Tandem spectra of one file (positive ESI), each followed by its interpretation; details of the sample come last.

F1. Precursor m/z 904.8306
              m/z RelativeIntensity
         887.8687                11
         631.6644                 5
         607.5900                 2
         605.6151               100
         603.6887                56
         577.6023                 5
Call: Best ion formula, uncertain: C57H110NO6+. This scan alone may not settle the call. RT 28.8 min.

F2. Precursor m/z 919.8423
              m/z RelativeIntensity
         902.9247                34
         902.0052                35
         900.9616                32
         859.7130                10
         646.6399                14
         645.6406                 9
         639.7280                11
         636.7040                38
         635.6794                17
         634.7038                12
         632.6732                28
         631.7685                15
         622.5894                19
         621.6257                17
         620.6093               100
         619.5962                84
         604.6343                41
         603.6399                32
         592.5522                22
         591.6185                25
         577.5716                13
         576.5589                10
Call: Best ion formula, uncertain: C57H111N2O6+. Another ion of the same compound would help confirm this. RT 28.8 min.

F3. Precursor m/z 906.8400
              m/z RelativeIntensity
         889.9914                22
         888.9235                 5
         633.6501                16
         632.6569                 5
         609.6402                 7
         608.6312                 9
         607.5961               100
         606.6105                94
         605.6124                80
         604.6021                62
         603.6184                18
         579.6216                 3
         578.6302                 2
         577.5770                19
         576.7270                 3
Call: Best ion formula, uncertain: C57H110NO6+. The selected precursor is its M+2 isotope peak. RT 28.9 min.

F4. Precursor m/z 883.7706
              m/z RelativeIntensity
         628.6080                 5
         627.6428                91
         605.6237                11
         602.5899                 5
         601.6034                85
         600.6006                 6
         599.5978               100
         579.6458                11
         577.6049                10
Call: C55H104NaO6+; most likely C55H104O6 as [M+Na]+. No structure assigned. Likely class: Glycerolipids. This scan alone may not settle the call. (p = 0.92). RT 28.9 min.
Assigned peaks: m/z 605.6237 C41H81O2+; m/z 599.5978 C38H79O4+; m/z 579.6458 C40H83O+

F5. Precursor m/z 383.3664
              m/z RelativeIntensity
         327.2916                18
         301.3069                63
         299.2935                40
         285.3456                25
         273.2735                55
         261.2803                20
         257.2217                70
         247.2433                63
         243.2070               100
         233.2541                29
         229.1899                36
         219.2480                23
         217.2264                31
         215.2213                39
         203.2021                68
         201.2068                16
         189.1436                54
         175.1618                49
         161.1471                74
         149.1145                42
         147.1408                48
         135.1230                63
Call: Ion formula C28H47+; adduct and structure open. This scan alone may not settle the call. Some main peaks are unassigned, so the spectrum may be mixed. RT 28.9 min.

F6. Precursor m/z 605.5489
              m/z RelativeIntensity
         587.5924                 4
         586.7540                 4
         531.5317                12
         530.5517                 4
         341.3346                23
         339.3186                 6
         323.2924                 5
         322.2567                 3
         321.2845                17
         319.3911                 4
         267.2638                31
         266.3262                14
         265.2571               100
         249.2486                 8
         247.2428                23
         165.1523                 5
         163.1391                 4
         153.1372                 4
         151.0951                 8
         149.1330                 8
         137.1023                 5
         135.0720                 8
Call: Ion formula C39H73O4+; adduct and structure open. This scan alone may not settle the call. RT 28.9 min.

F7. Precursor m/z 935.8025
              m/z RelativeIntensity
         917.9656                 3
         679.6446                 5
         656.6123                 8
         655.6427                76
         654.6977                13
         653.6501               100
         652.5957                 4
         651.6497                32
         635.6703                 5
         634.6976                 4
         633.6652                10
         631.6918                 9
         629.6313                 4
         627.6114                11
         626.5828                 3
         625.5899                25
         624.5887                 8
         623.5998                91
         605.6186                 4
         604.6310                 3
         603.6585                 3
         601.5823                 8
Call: Ion formula C59H108NaO6+; adduct and structure open. This scan alone may not settle the call. RT 29.0 min.

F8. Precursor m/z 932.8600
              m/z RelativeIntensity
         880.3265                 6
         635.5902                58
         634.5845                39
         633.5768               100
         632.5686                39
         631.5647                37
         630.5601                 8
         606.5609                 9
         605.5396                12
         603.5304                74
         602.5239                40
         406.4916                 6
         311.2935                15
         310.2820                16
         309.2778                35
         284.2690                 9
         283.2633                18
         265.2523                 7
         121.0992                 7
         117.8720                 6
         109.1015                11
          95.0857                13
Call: Ion formula C59H114NO6+; adduct and structure open. This scan alone may not settle the call. RT 29.0 min.

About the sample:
Organism: Homo sapiens
Instrument: LTQ Velos ETD
Run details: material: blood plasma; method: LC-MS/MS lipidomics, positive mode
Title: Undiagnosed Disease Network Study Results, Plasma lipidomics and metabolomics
